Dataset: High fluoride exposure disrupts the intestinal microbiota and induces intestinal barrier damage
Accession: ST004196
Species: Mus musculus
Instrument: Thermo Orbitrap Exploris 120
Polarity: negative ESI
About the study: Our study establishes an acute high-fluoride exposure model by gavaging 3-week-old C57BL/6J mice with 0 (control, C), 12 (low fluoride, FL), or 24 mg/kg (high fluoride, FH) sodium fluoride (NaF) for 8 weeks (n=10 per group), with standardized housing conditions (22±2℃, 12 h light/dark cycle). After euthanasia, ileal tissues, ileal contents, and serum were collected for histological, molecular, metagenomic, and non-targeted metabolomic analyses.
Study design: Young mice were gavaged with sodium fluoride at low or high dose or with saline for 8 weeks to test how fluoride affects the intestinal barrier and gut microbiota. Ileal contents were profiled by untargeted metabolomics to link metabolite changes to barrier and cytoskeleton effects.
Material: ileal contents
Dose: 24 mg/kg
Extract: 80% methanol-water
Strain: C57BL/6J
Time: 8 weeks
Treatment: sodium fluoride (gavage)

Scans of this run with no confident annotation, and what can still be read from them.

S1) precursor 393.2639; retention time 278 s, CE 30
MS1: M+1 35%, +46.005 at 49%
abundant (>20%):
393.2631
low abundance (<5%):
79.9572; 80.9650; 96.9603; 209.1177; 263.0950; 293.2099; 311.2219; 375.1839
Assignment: Tentative composition C23H37O5-. This scan alone may not settle the call.

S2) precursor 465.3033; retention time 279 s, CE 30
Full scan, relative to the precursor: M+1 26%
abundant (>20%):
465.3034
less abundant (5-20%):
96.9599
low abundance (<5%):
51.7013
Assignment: [M-H]- of C27H46O4S; probably cholesterol sulfate, CC(C)CCCC(C)C1CCC2C3CC=C4CC(OS(=O)(=O)O)CCC4(C)C3CCC12C or a near isomer. Class: Steroids and steroid derivatives. This scan alone may not settle the call.
Possible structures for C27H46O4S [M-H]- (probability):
- cholesterol sulfate, CC(C)CCCC(C)C1CCC2C3CC=C4CC(OS(=O)(=O)O)CCC4(C)C3CCC12C: 0.38
- CC(CCC(C)(C)C)C1CCC2C3CC=C4CC(OS(=O)(=O)O)CCC4(C)C3CCC12C: 0.04
- CC(C)CCCC(C)C1CC2C3CC=C4CC(OS(=O)(=O)O)CCC4(C)C3CCC2(C)C1: 0.03
- CC(C)CCCC(C)C1CCC2C3CC=C4CCCC(OS(=O)(=O)O)C4(C)C3CCC12C: 0.03
- none of these: 0.52

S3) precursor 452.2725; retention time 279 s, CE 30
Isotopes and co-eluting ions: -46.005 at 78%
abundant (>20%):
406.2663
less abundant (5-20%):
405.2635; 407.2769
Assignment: Mass differences fit CH2O2 to 406.2663. Ion formula C25H39O7-; adduct and structure open. What was isolated is the M+1 isotope of that ion.

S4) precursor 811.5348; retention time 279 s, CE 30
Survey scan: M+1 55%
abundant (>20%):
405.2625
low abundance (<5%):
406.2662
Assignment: Tentative composition C48H75O10-.

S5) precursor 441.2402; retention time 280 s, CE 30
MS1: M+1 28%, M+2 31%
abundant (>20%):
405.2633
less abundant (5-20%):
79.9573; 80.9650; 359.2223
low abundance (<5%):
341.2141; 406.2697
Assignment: Mass differences fit HCl to 405.2633. C24H38ClO5-; most likely C24H38O5 as [M+Cl]-. No structure assigned.
Possible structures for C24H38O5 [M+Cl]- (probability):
- 3-Dehydrocholic acid, CC(CCC(=O)O)C1CCC2C3C(O)CC4CC(=O)CCC4(C)C3CC(O)C12C: 0.20
- none of these: 0.80

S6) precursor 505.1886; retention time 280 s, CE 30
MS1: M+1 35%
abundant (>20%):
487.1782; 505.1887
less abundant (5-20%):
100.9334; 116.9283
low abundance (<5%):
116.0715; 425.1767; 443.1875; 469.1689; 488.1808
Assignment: Mass differences fit H2O to 487.1782. Tentative formulas, best first: C24H27F2N4O6- 0.34. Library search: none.

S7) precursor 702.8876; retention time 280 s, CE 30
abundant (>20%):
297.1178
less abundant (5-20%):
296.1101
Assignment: Likely multiply charged ion. Another ion of the same compound would help confirm this. The spectrum may be mixed.

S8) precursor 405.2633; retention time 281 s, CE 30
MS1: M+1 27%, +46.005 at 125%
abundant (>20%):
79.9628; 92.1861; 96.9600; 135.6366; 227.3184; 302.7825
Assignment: Tentative composition C24H37O5-. Some main peaks are unassigned, so the spectrum may be mixed.
